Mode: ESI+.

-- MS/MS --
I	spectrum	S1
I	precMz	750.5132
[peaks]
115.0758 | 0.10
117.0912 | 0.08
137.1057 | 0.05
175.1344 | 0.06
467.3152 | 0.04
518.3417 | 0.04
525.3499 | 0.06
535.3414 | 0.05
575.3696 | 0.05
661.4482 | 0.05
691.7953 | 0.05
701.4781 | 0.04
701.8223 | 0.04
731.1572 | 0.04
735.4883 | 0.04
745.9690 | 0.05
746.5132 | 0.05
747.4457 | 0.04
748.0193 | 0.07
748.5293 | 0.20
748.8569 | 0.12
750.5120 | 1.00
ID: Small ions: 117.0912 C6H13O2+, 115.0758 C6H11O2+. Elutes at 580 s.

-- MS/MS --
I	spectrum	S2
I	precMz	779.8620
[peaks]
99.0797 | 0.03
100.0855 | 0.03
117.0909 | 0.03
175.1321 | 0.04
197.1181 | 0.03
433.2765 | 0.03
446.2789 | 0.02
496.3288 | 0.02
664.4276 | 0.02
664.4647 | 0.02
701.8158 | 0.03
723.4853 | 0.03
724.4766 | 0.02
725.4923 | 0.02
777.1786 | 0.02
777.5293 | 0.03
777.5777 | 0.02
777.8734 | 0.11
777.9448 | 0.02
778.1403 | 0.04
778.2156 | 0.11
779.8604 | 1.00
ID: Precursor loses C6H6 to 701.8158. Small ions: 117.0909 C6H13O2+. Elutes at 580 s.

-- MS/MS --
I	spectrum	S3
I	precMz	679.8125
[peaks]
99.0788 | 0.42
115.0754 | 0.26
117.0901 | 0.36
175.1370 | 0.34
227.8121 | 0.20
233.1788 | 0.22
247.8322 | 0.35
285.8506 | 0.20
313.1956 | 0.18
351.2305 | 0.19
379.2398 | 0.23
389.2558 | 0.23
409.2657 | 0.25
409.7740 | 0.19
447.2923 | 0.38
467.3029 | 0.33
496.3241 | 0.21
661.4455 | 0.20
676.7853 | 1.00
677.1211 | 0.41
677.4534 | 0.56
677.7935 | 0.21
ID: Small ions: 115.0754 C6H11O2+. Elutes at 583 s.

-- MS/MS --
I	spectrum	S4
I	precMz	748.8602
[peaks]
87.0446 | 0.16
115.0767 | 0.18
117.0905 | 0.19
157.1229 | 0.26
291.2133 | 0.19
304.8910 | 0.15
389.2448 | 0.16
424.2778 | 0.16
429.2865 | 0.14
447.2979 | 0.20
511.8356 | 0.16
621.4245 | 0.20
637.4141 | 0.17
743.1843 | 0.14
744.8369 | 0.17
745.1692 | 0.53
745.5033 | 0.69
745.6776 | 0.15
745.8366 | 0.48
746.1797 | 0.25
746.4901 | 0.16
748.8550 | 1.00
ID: Small ions: 157.1229 C9H17O2+, 87.0446 C4H7O2+. Elutes at 586 s.

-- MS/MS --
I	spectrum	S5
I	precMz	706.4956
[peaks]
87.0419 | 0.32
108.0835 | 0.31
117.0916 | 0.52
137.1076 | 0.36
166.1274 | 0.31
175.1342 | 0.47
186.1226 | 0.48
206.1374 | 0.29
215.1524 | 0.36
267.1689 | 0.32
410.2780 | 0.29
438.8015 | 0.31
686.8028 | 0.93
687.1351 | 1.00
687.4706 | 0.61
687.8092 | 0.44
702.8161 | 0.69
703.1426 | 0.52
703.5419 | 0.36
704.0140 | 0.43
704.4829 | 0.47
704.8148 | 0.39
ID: Small ions: 137.1076 C8H13N2+, 117.0916 C6H13O2+. Elutes at 591 s.

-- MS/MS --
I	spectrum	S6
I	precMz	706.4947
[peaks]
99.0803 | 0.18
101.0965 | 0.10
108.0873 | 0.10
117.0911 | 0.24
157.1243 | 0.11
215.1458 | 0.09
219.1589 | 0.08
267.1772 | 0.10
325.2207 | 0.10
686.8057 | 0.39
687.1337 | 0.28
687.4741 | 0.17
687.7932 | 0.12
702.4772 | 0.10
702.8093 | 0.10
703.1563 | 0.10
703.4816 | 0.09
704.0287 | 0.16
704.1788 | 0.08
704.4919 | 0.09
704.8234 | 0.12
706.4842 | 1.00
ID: Small ions: 117.0911 C6H13O2+, 101.0965 C6H13O+, 99.0803 C6H11O+. Elutes at 592 s.

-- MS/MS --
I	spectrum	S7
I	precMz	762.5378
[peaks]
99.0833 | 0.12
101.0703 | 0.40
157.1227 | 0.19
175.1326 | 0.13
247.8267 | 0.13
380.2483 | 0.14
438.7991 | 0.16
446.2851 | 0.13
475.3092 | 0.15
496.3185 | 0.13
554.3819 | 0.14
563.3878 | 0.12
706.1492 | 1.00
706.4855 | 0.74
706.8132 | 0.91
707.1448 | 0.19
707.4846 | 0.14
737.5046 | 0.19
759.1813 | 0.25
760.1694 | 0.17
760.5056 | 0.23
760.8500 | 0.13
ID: Small ions: 157.1227 C9H17O2+, 101.0703 C4H9N2O+. Elutes at 600 s.

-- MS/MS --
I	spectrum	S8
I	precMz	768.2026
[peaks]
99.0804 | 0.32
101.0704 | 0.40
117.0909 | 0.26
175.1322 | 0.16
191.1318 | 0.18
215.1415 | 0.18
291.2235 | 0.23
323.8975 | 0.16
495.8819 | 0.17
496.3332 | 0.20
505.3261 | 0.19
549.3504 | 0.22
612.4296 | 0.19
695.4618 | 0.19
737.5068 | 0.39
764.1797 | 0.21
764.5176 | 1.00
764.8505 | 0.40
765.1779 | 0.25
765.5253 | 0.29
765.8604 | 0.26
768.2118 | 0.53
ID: Small ions: 117.0909 C6H13O2+, 101.0704 C4H9N2O+, 99.0804 C6H11O+. Elutes at 601 s.

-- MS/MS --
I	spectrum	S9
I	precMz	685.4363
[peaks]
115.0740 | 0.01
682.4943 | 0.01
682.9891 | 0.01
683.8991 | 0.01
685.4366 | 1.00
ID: Composition C42H63NaO4P+; not identified further. Another ion of the same compound would help confirm this. Elutes at 603 s.

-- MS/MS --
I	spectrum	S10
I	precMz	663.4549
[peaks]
175.1320 | 0.05
251.0495 | 0.21
307.1070 | 0.13
327.0747 | 0.29
328.0832 | 0.11
363.1768 | 0.06
383.1428 | 0.37
384.1453 | 0.14
439.2032 | 0.65 "C26H32O4P+"
439.2502 | 0.07
440.2069 | 0.12
495.2665 | 0.92 "C30H40O4P+"
496.2672 | 0.16
497.2721 | 0.07
551.3286 | 0.60 "C34H48O4P+"
552.3394 | 0.23
607.3901 | 0.36 "C38H56O4P+"
608.3945 | 0.27
660.1954 | 0.07
660.4645 | 0.06
661.7869 | 0.06
663.4535 | 1.00 "C42H64O4P+ precursor"
ID: [M+H]+ of C42H63O4P, probably Tris(2,4-di-tert-butylphenyl)phosphate, CC(C)(C)c1ccc(OP(=O)(Oc2ccc(C(C)(C)C)cc2C(C)(C)C)Oc2ccc(C(C)(C)C)cc2C(C)(C)C)c(C(C)(C)C)c1. Class: Organic phosphoric acids and derivatives. (p = 0.80). Elutes at 603 s.
Ranked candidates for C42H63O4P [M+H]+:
Tris(2,4-di-tert-butylphenyl)phosphate, CC(C)(C)c1ccc(OP(=O)(Oc2ccc(C(C)(C)C)cc2C(C)(C)C)Oc2ccc(C(C)(C)C)cc2C(C)(C)C)c(C(C)(C)C)c1, p=80%
not listed, p=20%

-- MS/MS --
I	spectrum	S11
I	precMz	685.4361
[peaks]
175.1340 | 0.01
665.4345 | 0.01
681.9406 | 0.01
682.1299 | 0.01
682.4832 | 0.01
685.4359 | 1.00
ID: Composition C42H63NaO4P+; not identified further. Another ion of the same compound would help confirm this. Elutes at 604 s.

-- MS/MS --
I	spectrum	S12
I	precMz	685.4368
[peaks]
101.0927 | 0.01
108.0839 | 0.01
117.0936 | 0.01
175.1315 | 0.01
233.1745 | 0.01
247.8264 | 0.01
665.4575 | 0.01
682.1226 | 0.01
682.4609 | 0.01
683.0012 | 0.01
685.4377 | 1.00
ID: Composition C42H63NaO4P+; not identified further. Another ion of the same compound would help confirm this. Elutes at 604 s.

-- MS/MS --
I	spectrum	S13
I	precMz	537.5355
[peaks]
109.0992 | 0.03
117.0857 | 0.04
119.1146 | 0.03
198.9409 | 0.03
234.9458 | 0.03
235.1354 | 0.03
281.2916 | 0.08
282.2777 | 1.00 "C18H36NO+"
283.2851 | 0.24
299.3022 | 0.13
313.2109 | 0.04
315.2039 | 0.04
323.0879 | 0.04
453.0004 | 0.04
473.2845 | 0.04
476.9181 | 0.04
477.3491 | 0.04
498.3228 | 0.05
499.2619 | 0.03
534.1082 | 0.03
535.3101 | 0.04
537.5331 | 0.61 "C34H69N2O2+ precursor"
ID: [M+H]+ of C34H68N2O2; a weak lead is N-[2-(hexadecanoylamino)ethyl]hexadecanamide, CCCCCCCCCCCCCCCC(=O)NCCNC(=O)CCCCCCCCCCCCCCC or something close to it. Class: Fatty Acyls. This scan alone may not settle the call. (p = 0.59). Elutes at 621 s.
Ranked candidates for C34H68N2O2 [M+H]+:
N-[2-(hexadecanoylamino)ethyl]hexadecanamide, CCCCCCCCCCCCCCCC(=O)NCCNC(=O)CCCCCCCCCCCCCCC, p=59%
not listed, p=41%

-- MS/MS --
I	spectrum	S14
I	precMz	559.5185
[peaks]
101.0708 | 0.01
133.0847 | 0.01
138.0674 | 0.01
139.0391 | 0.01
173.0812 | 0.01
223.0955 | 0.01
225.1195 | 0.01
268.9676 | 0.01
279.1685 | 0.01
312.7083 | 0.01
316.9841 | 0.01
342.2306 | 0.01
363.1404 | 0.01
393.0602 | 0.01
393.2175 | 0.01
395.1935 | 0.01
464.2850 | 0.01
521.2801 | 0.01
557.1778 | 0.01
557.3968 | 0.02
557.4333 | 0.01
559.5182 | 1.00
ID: Tentative composition C34H68N2NaO2+. Another ion of the same compound would help confirm this. Elutes at 622 s.

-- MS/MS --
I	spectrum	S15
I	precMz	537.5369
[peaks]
162.9978 | 0.03
268.9655 | 0.03
281.2979 | 0.17
282.2802 | 1.00 "C18H36NO+"
283.2840 | 0.22
299.3068 | 0.27 "C18H39N2O+"
309.1216 | 0.04
310.3116 | 0.04
400.1578 | 0.03
537.5333 | 0.63 "C34H69N2O2+ precursor"
ID: [M+H]+ of C34H68N2O2; a weak lead is N-[2-(hexadecanoylamino)ethyl]hexadecanamide, CCCCCCCCCCCCCCCC(=O)NCCNC(=O)CCCCCCCCCCCCCCC or something close to it. Class: Fatty Acyls. (p = 0.69). Elutes at 623 s.
Ranked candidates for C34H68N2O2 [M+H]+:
N-[2-(hexadecanoylamino)ethyl]hexadecanamide, CCCCCCCCCCCCCCCC(=O)NCCNC(=O)CCCCCCCCCCCCCCC, p=69%
not listed, p=31%

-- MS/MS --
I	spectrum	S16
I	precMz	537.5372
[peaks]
279.0145 | 0.03
281.2945 | 0.20 "C18H37N2+"
282.2800 | 0.99 "C18H36NO+"
283.2787 | 0.27
299.3050 | 0.26 "C18H39N2O+"
300.3106 | 0.11
519.5074 | 0.04
535.3533 | 0.07
537.5326 | 1.00 "C34H69N2O2+ precursor"
ID: [M+H]+ of C34H68N2O2; a weak lead is N-[2-(hexadecanoylamino)ethyl]hexadecanamide, CCCCCCCCCCCCCCCC(=O)NCCNC(=O)CCCCCCCCCCCCCCC or something close to it. This scan alone may not settle the call. (p = 0.70). Elutes at 623 s.
Ranked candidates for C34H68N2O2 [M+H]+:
N-[2-(hexadecanoylamino)ethyl]hexadecanamide, CCCCCCCCCCCCCCCC(=O)NCCNC(=O)CCCCCCCCCCCCCCC, p=70%
not listed, p=30%
